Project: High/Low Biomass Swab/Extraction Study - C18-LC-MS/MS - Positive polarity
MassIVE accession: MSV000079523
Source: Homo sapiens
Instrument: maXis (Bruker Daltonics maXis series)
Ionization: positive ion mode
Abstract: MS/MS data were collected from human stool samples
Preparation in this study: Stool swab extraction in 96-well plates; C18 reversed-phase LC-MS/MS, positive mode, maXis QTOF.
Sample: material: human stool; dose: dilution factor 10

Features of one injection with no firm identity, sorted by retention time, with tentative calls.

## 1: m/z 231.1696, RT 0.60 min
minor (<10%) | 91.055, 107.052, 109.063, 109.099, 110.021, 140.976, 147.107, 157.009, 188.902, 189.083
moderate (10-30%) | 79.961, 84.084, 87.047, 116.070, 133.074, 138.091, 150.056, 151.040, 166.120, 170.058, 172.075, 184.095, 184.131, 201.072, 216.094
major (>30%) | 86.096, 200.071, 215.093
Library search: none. No formula scored well. Low-mass fragments fit 116.070 C5H10NO2+, 86.096 C5H12N+. Often a marker: 86.096 (leucine or isoleucine immonium); isomers are possible.

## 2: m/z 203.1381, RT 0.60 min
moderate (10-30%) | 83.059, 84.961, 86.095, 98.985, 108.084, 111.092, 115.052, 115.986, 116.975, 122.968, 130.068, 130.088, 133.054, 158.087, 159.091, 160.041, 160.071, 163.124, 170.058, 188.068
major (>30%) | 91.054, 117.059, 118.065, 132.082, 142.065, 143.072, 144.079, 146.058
The ion is C9H19N2O3+. Much of the strong signal is not assigned to this ion.

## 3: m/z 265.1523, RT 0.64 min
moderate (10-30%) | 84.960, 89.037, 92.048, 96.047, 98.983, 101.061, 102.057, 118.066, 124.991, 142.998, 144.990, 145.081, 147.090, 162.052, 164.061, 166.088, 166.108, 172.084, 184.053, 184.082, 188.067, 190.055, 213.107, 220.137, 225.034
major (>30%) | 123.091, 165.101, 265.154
Best ion formula, uncertain: C14H21N2O3+. A better scan would help confirm this.

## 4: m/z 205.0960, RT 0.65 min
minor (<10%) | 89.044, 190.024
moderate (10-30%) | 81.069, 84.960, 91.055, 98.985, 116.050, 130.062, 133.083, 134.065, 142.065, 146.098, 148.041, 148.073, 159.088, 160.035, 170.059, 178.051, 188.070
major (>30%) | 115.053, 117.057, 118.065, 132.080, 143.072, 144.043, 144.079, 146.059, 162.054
Tentatively Tryptophan, NC(Cc1c[nH]c2ccccc12)C(=O)O (C11H12N2O2, [M+H]+).
Structure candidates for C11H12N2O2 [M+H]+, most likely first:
Tryptophan, NC(Cc1c[nH]c2ccccc12)C(=O)O: 64%
not listed: 36%

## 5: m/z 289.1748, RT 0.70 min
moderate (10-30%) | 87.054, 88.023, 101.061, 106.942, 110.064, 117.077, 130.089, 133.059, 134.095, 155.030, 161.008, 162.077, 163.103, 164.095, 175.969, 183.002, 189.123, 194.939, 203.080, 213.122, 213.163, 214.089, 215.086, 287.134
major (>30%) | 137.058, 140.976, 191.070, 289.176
Best ion formula, uncertain: C13H25N2O5+. This spectrum alone may not be enough to confirm it. Much of the strong signal is not assigned to this ion.

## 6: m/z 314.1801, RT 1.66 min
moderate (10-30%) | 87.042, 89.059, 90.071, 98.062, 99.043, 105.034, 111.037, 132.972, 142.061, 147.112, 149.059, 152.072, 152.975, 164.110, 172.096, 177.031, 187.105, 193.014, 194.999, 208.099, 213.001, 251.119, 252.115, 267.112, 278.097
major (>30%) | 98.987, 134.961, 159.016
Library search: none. No formula scored well. Low-mass fragments fit 147.112 C6H15N2O2+, 89.059 C4H9O2+. Often a marker: 89.059 (polyethylene glycol unit); isomers are possible.

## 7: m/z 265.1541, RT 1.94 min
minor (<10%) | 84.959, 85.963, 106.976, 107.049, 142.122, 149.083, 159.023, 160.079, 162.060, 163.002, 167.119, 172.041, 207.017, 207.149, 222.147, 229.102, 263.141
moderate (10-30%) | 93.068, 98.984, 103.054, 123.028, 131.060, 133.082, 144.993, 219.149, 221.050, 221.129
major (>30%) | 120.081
Likely formula C14H20N2O3 ([M+H]+, ion C14H21N2O3+).

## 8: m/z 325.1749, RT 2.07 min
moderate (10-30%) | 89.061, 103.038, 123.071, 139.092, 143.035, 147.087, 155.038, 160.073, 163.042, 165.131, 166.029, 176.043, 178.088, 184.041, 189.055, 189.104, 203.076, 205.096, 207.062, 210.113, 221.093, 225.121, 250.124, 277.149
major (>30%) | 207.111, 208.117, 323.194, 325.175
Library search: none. No formula scored well. Low-mass fragments fit 103.038 C4H7O3+.
